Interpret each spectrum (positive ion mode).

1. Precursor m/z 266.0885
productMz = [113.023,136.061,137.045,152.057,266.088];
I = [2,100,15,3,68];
C10H12N5O4+; most likely C10H11N5O4 as [M+H]+. No structure assigned. Retention 31 s.

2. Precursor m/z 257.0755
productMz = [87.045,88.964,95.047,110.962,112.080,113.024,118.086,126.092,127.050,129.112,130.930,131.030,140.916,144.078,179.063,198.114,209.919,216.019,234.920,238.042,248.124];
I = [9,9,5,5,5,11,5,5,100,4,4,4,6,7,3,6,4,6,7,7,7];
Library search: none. Formula candidates: C10H13N2O6+ (42% of fragment height). Low-mass fragments fit 127.050 C5H7N2O2+, 126.092 C7H12NO+, 113.024 C5H5O3+, 87.045 C4H7O2+. Retention 48 s.

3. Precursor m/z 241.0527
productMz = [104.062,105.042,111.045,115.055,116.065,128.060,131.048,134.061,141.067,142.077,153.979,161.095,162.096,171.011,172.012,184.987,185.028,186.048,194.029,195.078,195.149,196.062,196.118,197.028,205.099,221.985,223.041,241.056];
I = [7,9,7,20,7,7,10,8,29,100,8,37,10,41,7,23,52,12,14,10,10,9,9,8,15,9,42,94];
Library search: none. No confident formula. Neutral losses: H2O to 223.041, SO3 to 161.095. Retention 133 s.

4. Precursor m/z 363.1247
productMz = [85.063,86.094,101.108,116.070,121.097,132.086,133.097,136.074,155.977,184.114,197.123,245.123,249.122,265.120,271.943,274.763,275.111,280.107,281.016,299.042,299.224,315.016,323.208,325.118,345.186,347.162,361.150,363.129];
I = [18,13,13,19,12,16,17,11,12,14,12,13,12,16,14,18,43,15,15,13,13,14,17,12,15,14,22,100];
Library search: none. No confident formula. Low-mass fragments fit 133.097 C5H13N2O2+, 116.070 C5H10NO2+, 101.108 C5H13N2+. Retention 136 s.

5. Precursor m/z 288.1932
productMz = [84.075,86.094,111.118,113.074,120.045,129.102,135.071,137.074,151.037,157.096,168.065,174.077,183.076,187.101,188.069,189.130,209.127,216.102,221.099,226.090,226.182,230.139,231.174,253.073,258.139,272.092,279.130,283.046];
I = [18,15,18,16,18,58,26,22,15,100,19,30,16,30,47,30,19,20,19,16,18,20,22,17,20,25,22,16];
Tentative composition C13H26N3O4+. A better scan would help confirm this. Retention 144 s.

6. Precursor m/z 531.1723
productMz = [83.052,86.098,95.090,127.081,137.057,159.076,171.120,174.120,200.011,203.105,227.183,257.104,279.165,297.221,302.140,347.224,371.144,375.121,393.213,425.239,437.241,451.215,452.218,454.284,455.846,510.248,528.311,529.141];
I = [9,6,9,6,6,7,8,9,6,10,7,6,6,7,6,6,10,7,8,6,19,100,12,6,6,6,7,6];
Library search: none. No confident formula. Neutral losses: SO3 to 451.215. Low-mass fragments fit 159.076 C6H11N2O3+. Retention 145 s.

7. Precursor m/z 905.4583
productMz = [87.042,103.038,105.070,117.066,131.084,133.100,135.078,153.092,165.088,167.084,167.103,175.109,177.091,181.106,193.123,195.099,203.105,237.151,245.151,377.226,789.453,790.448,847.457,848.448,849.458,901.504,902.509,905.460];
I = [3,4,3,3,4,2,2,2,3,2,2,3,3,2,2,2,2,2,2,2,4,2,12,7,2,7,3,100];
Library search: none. No confident formula. Low-mass fragments fit 133.100 C10H13+, 105.070 C8H9+, 103.038 C4H7O3+. Retention 201 s.

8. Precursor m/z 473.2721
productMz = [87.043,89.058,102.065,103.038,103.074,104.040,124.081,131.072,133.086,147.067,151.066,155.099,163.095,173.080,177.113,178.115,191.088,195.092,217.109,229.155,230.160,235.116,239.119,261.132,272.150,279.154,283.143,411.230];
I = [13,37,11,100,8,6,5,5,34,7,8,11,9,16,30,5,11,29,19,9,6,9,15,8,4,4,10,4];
Tentative composition C20H37N6O7+. This spectrum alone may not be enough to confirm it. Estimated probability 0.71. Retention 204 s.
Peak assignments: 283.143 = C17H19N2O2+; 272.150 = C13H22NO5+; 261.132 = C12H21O6+; 239.119 = C15H15N2O+; 235.116 = C10H19O6+; 230.160 = C9H20N5O2+; 229.155 = C11H21N2O3+; 217.109 = C11H13N4O+; 195.092 = C13H11N2+; 177.113 = C9H13N4+; 173.080 = C8H13O4+; 147.067 = C7H7N4+; 133.086 = C6H13O3+; 103.038 = C4H7O3+; 102.065 = C3H8N3O+
Possible structures for C20H36N6O7 [M+H]+ (probability): CCC(C)C(NC(=O)C(C)NC(=O)C(N)CCC(N)=O)C(=O)NC(C)C(=O)NC(C)C(=O)O (in silico) 0.11; other 0.89

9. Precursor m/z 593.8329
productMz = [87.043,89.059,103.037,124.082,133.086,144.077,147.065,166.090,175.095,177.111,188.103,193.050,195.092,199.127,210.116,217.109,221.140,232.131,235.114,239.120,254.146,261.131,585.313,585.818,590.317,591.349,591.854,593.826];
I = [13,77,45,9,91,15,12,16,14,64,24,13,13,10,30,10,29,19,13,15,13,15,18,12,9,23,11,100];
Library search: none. No confident formula. Low-mass fragments fit 133.086 C6H13O3+, 89.059 C4H9O2+, 87.043 C4H7O2+. Often a marker: 133.086 (polyethylene glycol unit), 89.059 (polyethylene glycol unit); isomers are possible. Retention 214 s.

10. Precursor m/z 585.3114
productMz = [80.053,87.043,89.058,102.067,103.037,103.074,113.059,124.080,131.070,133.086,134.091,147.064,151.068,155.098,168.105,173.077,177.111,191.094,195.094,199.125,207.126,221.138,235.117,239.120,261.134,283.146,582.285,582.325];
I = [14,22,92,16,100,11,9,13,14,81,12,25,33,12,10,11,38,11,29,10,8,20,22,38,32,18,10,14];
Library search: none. No confident formula. Low-mass fragments fit 133.086 C6H13O3+, 131.070 C6H11O3+, 87.043 C4H7O2+. Often a marker: 133.086 (polyethylene glycol unit); isomers are possible. Retention 215 s.

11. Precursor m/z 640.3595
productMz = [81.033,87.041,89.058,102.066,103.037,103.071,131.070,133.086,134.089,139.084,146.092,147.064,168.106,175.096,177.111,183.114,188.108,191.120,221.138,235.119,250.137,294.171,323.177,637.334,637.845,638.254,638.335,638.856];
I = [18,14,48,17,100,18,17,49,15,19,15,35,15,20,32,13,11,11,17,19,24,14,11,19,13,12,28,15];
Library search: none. No confident formula. Low-mass fragments fit 146.092 C5H12N3O2+, 133.086 C6H13O3+, 131.070 C6H11O3+. Often a marker: 133.086 (polyethylene glycol unit); isomers are possible. Retention 221 s.

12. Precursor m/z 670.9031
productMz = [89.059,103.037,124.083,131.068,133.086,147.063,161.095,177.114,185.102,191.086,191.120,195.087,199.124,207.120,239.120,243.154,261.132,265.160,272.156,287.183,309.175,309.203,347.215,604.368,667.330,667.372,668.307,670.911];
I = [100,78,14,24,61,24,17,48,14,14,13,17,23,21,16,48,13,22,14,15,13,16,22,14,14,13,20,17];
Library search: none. No confident formula. Low-mass fragments fit 133.086 C6H13O3+, 89.059 C4H9O2+. Often a marker: 133.086 (polyethylene glycol unit), 89.059 (polyethylene glycol unit); isomers are possible. Retention 222 s.

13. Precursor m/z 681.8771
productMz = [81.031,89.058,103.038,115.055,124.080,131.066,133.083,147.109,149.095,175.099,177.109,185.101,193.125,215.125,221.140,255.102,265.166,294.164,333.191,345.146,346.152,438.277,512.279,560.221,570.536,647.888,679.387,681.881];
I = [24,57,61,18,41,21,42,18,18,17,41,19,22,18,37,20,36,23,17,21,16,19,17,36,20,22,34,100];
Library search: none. No confident formula. Neutral losses: H2S to 647.888. Low-mass fragments fit 115.055 C9H7+, 103.038 C4H7O3+. Retention 223 s.

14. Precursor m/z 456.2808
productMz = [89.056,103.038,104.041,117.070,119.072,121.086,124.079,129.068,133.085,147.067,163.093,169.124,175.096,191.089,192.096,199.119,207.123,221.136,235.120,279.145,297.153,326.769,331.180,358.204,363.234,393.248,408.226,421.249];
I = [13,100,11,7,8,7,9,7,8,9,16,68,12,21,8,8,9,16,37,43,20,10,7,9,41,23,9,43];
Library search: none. No confident formula. Low-mass fragments fit 121.086 C5H13O3+, 117.070 C9H9+. Retention 227 s.

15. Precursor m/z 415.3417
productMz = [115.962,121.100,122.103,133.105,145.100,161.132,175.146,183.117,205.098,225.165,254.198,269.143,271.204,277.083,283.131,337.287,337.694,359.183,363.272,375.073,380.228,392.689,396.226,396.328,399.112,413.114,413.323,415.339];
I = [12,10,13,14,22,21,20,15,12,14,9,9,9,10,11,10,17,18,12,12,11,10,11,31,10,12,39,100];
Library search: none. No confident formula. Low-mass fragments fit 161.132 C12H17+, 145.100 C11H13+. Retention 251 s.

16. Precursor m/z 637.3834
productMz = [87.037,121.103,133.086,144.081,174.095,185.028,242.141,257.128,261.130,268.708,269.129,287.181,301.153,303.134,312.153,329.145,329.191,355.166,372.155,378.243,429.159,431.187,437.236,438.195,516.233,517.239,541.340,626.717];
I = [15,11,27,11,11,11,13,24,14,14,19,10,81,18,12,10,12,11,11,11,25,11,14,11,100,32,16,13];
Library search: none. No confident formula. Low-mass fragments fit 144.081 C10H10N+, 133.086 C6H13O3+. Often a marker: 133.086 (polyethylene glycol unit); isomers are possible. Retention 273 s.

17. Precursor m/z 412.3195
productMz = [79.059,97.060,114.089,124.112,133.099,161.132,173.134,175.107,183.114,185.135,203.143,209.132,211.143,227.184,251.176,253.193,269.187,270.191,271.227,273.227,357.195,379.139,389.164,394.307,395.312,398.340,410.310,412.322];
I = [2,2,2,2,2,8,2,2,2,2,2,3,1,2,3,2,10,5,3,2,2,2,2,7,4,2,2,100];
The ion is C27H42NO2+. A better scan would help confirm this. Retention 294 s.

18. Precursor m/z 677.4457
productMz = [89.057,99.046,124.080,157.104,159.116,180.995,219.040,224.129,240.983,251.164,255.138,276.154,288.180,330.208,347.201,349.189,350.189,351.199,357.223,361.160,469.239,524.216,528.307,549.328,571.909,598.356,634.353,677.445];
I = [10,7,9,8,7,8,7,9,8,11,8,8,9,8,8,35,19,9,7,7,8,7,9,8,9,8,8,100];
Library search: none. No confident formula. Low-mass fragments fit 159.116 C12H15+. Retention 323 s.

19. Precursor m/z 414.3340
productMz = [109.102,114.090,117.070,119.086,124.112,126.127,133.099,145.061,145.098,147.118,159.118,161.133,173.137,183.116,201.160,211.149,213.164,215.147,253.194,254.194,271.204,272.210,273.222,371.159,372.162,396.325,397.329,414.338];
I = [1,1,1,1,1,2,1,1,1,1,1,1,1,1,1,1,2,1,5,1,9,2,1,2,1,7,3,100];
The ion is C27H44NO2+. A better scan would help confirm this. Estimated probability 0.94. Retention 334 s.
Peak assignments: 414.338 = C27H44NO2+ (precursor); 396.325 = C27H42NO+; 273.222 = C19H29O+; 271.204 = C19H27O+; 253.194 = C19H25+; 213.164 = C16H21+; 183.116 = C14H15+; 147.118 = C11H15+; 126.127 = C8H16N+; 124.112 = C8H14N+; 119.086 = C9H11+; 117.070 = C9H9+; 109.102 = C8H13+
Possible structures for C27H43NO2 [M+H]+ (probability): Rubijervine, CC1CCC2C(C)C3C(CC4C5CC=C6CC(O)CCC6(C)C5CC(O)C43C)N2C1 0.20; CC1CCC2(NC1)OC1CC3C4C=CC5CC(O)CCC5(C)C4CCC3(C)C1C2C 0.07; Solasodine, CC1CCC2(NC1)OC1CC3C4CC=C5CC(O)CCC5(C)C4CCC3(C)C1C2C 0.05; other 0.68

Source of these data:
Organism or sample type: Homo sapiens
Mass spectrometer: maXis impact HD
Study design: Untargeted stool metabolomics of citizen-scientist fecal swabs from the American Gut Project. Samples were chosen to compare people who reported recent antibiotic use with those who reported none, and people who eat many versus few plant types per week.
Material: stool (fecal swab)
Method: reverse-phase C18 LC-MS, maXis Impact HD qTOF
Extract: 90% ethanol-water
Title: American Gut Phase 1 - Metabolomics
